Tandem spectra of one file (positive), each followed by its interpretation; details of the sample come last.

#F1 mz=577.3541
'287.1457': 1 / '345.1870': 1 / '505.3334': 25 <C24H50NaO9+ (loss of C3H4O2)> / '506.3364': 7 / '507.3397': 1 / '577.3523': 100 <C27H54NaO11+ (precursor)>
C27H54NaO11+; most likely C27H54O11 as [M+Na]+. No structure assigned. Class: Organooxygen compounds. This ion alone may not settle the call. (p = 0.89). RT = 467 s

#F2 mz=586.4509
'57.0336': 4 / '59.0494': 70 <C3H7O+> / '87.0432': 8 <C4H7O2+> / '89.0590': 6 <C4H9O2+> / '97.0638': 3 / '97.8945': 3 / '99.0795': 9 <C6H11O+> / '101.0952': 5 <C6H13O+> / '103.0746': 4 <C5H11O2+> / '115.0751': 15 <C6H11O2+> / '117.0905': 100 <C6H13O2+> / '133.0848': 6 <C6H13O3+> / '135.1009': 4 <C6H15O3+> / '155.1408': 5 / '157.1202': 5 / '163.1477': 4 / '169.8836': 2 / '171.8564': 2 / '175.1321': 27 <C9H19O3+> / '181.2269': 3 / '225.1841': 15 <C14H25O2+> / '233.1738': 11 <C12H25O4+> / '243.1940': 5 <C14H27O3+> / '291.2155': 3 / '352.0975': 3 / '369.4267': 3 / '403.6603': 3 / '506.2984': 5
Best ion formula, uncertain: C29H64NO10+. (p = 0.51). RT = 471 s

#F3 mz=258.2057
'163.1483': 17 <C12H19+ (loss of C2H9NO3)> / '180.1741': 14 <C12H22N+ (loss of C2H6O3)> / '214.0403': 33 / '226.1793': 100 <C13H24NO2+ (loss of CH4O)> / '228.0560': 12 / '238.0417': 18 / '242.0358': 25
C14H28NO3+; most likely C14H27NO3 as [M+H]+. No structure assigned. A better scan would help confirm this. (p = 0.73). RT = 477 s

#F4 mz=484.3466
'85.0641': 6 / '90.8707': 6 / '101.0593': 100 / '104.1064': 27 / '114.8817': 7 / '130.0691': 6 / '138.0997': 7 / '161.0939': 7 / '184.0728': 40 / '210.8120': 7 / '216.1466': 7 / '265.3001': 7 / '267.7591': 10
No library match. Formula: undetermined. Fragments with one fitting formula: 104.1064 C5H14NO+, 101.0593 C5H9O2+, 85.0641 C5H9O+. RT = 479 s

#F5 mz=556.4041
'59.0468': 16 / '59.0499': 48 <C3H7O+> / '68.0528': 2 / '74.9848': 3 / '75.0441': 2 / '81.0706': 2 / '97.0644': 19 <C6H9O+> / '99.0803': 4 <C6H11O+> / '100.1173': 2 / '101.0961': 5 <C6H13O+> / '108.8897': 2 / '115.0749': 100 <C6H11O2+> / '117.0905': 80 <C6H13O2+> / '125.8922': 2 / '133.0860': 2 / '135.1017': 4 / '149.1086': 2 / '172.8498': 2 / '173.9235': 2 / '175.1324': 24 <C9H19O3+> / '233.1741': 6 <C12H25O4+> / '262.2807': 2 / '369.4359': 2 / '409.1529': 2 / '451.6855': 2 / '478.8105': 2 / '538.3708': 5
C27H58NO10+; most likely C27H54O10 as [M+NH4]+. No structure assigned. Class: Organooxygen compounds. (p = 0.86). RT = 484 s

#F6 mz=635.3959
'287.1459': 1 <C12H24NaO6+> / '345.1876': 2 <C15H30NaO7+> / '403.2303': 1 / '563.3748': 23 <C27H56NaO10+ (loss of C3H4O2)> / '564.3784': 8 / '565.3824': 1 / '635.3950': 100 <C30H60NaO12+ (precursor)>
C30H60NaO12+; most likely C30H60O12 as [M+Na]+. No structure assigned. This ion alone may not settle the call. (p = 0.90). RT = 496 s

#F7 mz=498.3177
'86.0960': 4 / '89.0592': 2 / '104.1065': 47 <C5H14NO+> / '115.0748': 9 <C6H11O2+> / '184.0728': 100 <C5H15NO4P+> / '258.1098': 4 / '448.2801': 5 <C22H43NO6P+ (loss of CH6O2)> / '498.3195': 17 <C23H49NO8P+ (precursor)>
Tentatively the lipid LPC 15:0;O (C23H48NO8P, [M+H]+). (p = 0.87). RT = 503 s

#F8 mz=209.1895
'83.0851': 4 <C6H11+> / '85.1007': 3 <C6H13+> / '95.0850': 4 <C7H11+> / '100.1116': 14 / '107.0852': 2 <C8H11+> / '109.1009': 3 <C8H13+> / '110.0598': 1 / '111.0797': 1 <C7H11O+ (loss of C7H14)> / '121.1008': 2 <C9H13+ (loss of C5H12O)> / '125.0957': 4 <C8H13O+ (loss of C6H12)> / '127.0862': 3 / '128.0703': 2 / '135.0798': 1 / '135.1165': 6 <C10H15+ (loss of C4H10O)> / '139.0862': 8 / '139.1116': 1 <C9H15O+ (loss of C5H10)> / '149.1322': 2 <C11H17+ (loss of C3H8O)> / '153.1271': 9 <C10H17O+ (loss of C4H8)> / '163.1112': 1 / '167.1065': 2 / '167.1427': 5 <C11H19O+ (loss of C3H6)> / '181.0634': 1 / '181.1007': 2 / '191.1060': 3 / '191.1423': 2 / '191.1789': 4 <C14H23+ (loss of H2O)> / '194.1087': 1 / '209.1893': 100 <C14H25O+ (precursor)>
Ion formula C14H25O+; adduct and structure open. A better scan would help confirm this. (p = 0.98). RT = 504 s

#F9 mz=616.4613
'57.0339': 7 <C3H5O+> / '59.0465': 9 / '59.0495': 58 <C3H7O+> / '99.0798': 9 <C6H11O+> / '101.0955': 6 <C6H13O+> / '115.0747': 17 <C6H11O2+> / '117.0905': 100 <C6H13O2+> / '157.1212': 6 <C9H17O2+> / '175.1324': 31 <C9H19O3+> / '227.1644': 10 <C13H23O3+> / '233.1734': 9 <C12H25O4+> / '338.1942': 10 <C18H28NO5+> / '418.2776': 5
Tentatively PPG (10), CC(O)COC(C)COC(C)COC(C)COC(C)COC(C)COC(C)COC(C)COC(C)COC(C)CO (C30H62O11, [M+NH4]+). Class: Organooxygen compounds. (p = 0.65). RT = 506 s.
Chance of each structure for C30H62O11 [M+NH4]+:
PPG (10), CC(O)COC(C)COC(C)COC(C)COC(C)COC(C)COC(C)COC(C)COC(C)COC(C)CO (65%)
CC(O)COC(C)COC(C)COC(C)COC(C)COCC(C)OCC(C)OCC(C)OCC(C)OCC(C)O (7%)
other (28%)

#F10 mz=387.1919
'83.0487': 3 / '101.0592': 2 / '175.0149': 16 <C8H8KO2+> / '231.0775': 9 <C12H16KO2+> / '275.0671': 11 <C13H16KO4+> / '331.1294': 100 <C17H24KO4+ (loss of C4H8)> / '387.1902': 4 <C21H32KO4+ (precursor)>
Best ion formula, uncertain: C21H32KO4+. This ion alone may not settle the call. (p = 0.50). RT = 507 s

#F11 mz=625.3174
'125.0955': 2 / '189.1114': 6 <C9H17O4+> / '211.0935': 49 <C9H16NaO4+> / '212.0961': 2 / '227.1272': 17 <C12H19O4+> / '249.1085': 3 / '415.2314': 4 <C21H35O8+> / '437.2133': 100 <C21H34NaO8+> / '438.2173': 8 / '625.3146': 71 <C30H50NaO12+ (precursor)>
Best ion formula, uncertain: C30H50NaO12+. RT = 508 s

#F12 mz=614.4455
'57.0331': 6 <C3H5O+> / '59.0488': 88 <C3H7O+> / '69.0692': 2 / '97.0643': 16 <C6H9O+> / '99.0800': 5 <C6H11O+> / '101.0956': 4 / '115.0749': 99 <C6H11O2+> / '117.0905': 100 <C6H13O2+> / '133.0856': 2 / '135.1010': 4 / '157.1239': 2 / '173.1189': 3 / '175.1324': 21 <C9H19O3+> / '233.1795': 6
C30H64NO11+; most likely C30H60O11 as [M+NH4]+. No structure assigned. Class: Organooxygen compounds. (p = 0.87). RT = 512 s

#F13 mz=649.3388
'347.0935': 1 <C12H20NaO10+> / '487.2857': 12 <C23H44NaO9+> / '577.3542': 3 <C27H54NaO11+ (loss of C2O3)> / '649.3370': 100 <C29H54NaO14+ (precursor)>
Best ion formula, uncertain: C29H54NaO14+. RT = 513 s

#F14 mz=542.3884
'57.0296': 4 / '101.0591': 100 <C5H9O2+> / '117.0902': 4 <C6H13O2+> / '181.8145': 4 / '203.7677': 4 / '309.9556': 4 / '534.4056': 4
C26H56NO10+; most likely C26H52O10 as [M+NH4]+. No structure assigned. Class: Carboxylic acids and derivatives. (p = 0.89). RT = 514 s

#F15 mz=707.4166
'184.0726': 1 / '345.1892': 2 / '403.2285': 2 / '443.2553': 1 / '563.3759': 7 / '564.3742': 2 / '635.3954': 62 <C30H60NaO12+ (loss of C3H4O2)> / '636.3989': 22 / '707.4184': 100 <C33H64NaO14+ (precursor)>
C33H64NaO14+; most likely C33H64O14 as [M+Na]+. No structure assigned. Class: Carboxylic acids and derivatives. This ion alone may not settle the call. (p = 0.81). RT = 515 s

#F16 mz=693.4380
'287.1453': 2 <C12H24NaO6+> / '345.1872': 2 <C15H30NaO7+> / '346.1911': 1 / '403.2295': 2 <C18H36NaO8+> / '461.2700': 1 / '519.3071': 1 / '563.3689': 1 / '621.4165': 18 <C30H62NaO11+ (loss of C3H4O2)> / '622.4200': 8 / '623.4185': 2 / '693.4379': 100 <C33H66NaO13+ (precursor)>
C33H66NaO13+; most likely C33H66O13 as [M+Na]+. No structure assigned. This ion alone may not settle the call. (p = 0.90). RT = 518 s

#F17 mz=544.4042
'57.0705': 5 <C4H9+> / '71.0851': 23 <C5H11+> / '73.0650': 4 <C4H9O+> / '87.0440': 6 <C4H7O2+> / '89.0592': 100 <C4H9O2+> / '107.0698': 9 <C4H11O3+> / '113.1321': 7 <C8H17+> / '117.0905': 12 <C6H13O2+> / '131.0702': 5 <C6H11O3+> / '133.0854': 76 <C6H13O3+> / '139.0147': 8 / '157.1582': 7 <C10H21O+> / '157.9425': 2 / '177.1118': 20 <C8H17O4+> / '184.0724': 2 / '184.0953': 3 / '201.1847': 7 <C12H25O2+> / '453.3466': 2 / '503.7988': 2
Tentatively CCCCCCCCOCCOCCOCCOCCOCCOCCOCCOCCOCCO (C26H54O10, [M+NH4]+). Class: Organooxygen compounds. (p = 0.56). RT = 519 s.
Chance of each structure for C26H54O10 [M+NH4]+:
CCCCCCCCOCCOCCOCCOCCOCCOCCOCCOCCOCCO (56%)
CCCCC(CC)COCCOCCOCCOCCOCCOCCOCCOCCOCCO (7%)
other (37%)

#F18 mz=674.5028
'57.0339': 5 <C3H5O+> / '59.0466': 10 / '59.0495': 66 <C3H7O+> / '99.0798': 5 <C6H11O+> / '101.0959': 5 <C6H13O+> / '115.0746': 10 <C6H11O2+> / '115.0817': 3 / '117.0906': 100 <C6H13O2+> / '124.9564': 3 / '131.9892': 3 / '135.1014': 3 / '156.1310': 4 / '175.1325': 26 <C9H19O3+> / '197.8421': 3 / '233.1737': 6 <C12H25O4+> / '246.9373': 4 / '251.3026': 3 / '322.0680': 3 / '404.0999': 3 / '474.3088': 8 / '475.3130': 11 / '550.4118': 3 / '607.8319': 3 / '674.4991': 22 <C33H72NO12+ (precursor)>
Likely PPG (11), CC(O)COC(C)COC(C)COC(C)COC(C)COC(C)COC(C)COC(C)COC(C)COC(C)COC(C)CO (C33H68O12, [M+NH4]+). Class: Organooxygen compounds. (p = 0.87). RT = 521 s.
Chance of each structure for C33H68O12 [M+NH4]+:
PPG (11), CC(O)COC(C)COC(C)COC(C)COC(C)COC(C)COC(C)COC(C)COC(C)COC(C)COC(C)CO (87%)
other (13%)

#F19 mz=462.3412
'86.0960': 1 / '104.1065': 50 <C5H14NO+> / '105.1097': 3 / '132.1015': 14 <C6H14NO2+> / '462.3411': 100 <C24H48NO7+ (precursor)>
Tentatively LDGCC 14:0, CCCCCCCCCCCCCC(=O)OCC(O)COC(OCC[N+](C)(C)C)C(=O)[O-] or a related isomer (C24H47NO7, [M+H]+). (p = 0.63). RT = 527 s.
Chance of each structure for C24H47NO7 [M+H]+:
LDGCC 14:0, CCCCCCCCCCCCCC(=O)OCC(O)COC(OCC[N+](C)(C)C)C(=O)[O-] (63%)
other (37%)

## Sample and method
Source given for the study: environmental samples
MS platform: LTQ Orbitrap Elite
Material: aerosol
Latitude and longitude as deposited: 32.58 N, 117.13 W
Setting: coastal air
Site: Imperial Beach
Method: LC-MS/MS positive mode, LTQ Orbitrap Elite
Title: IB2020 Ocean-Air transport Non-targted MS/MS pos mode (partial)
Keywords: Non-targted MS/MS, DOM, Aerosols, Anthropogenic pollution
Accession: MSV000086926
